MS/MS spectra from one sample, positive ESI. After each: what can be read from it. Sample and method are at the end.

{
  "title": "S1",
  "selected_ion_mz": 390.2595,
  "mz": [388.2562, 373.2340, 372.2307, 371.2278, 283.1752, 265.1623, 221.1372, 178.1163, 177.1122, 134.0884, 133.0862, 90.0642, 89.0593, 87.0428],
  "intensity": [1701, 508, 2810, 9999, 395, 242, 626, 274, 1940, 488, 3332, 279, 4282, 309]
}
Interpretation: Fragments with one fitting formula: 89.0593 C4H9O2+. Possible markers: 89.0593 (polyethylene glycol unit). Retention 163 s.

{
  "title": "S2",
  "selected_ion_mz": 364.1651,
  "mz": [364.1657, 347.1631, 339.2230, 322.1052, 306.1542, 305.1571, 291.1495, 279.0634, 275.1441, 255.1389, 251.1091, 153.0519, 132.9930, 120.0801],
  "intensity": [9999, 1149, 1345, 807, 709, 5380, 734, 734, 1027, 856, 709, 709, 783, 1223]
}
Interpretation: Best ion formula, uncertain: C21H22N3O3+. Retention 157 s.

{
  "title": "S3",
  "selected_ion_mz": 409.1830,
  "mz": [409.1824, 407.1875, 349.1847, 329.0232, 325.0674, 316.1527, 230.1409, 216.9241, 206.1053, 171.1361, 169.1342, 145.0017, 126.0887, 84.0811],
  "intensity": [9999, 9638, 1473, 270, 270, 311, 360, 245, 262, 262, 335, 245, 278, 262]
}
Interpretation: The ion is C16H34KO9+. Another ion of the same compound would help confirm this. Retention 162 s.

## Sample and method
Source: Homo sapiens
Instrument: maXis impact HD
Method: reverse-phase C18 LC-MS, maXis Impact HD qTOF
Extract: 90% ethanol-water
Material: stool (fecal swab)
Dataset: American Gut Phase 1 - Metabolomics
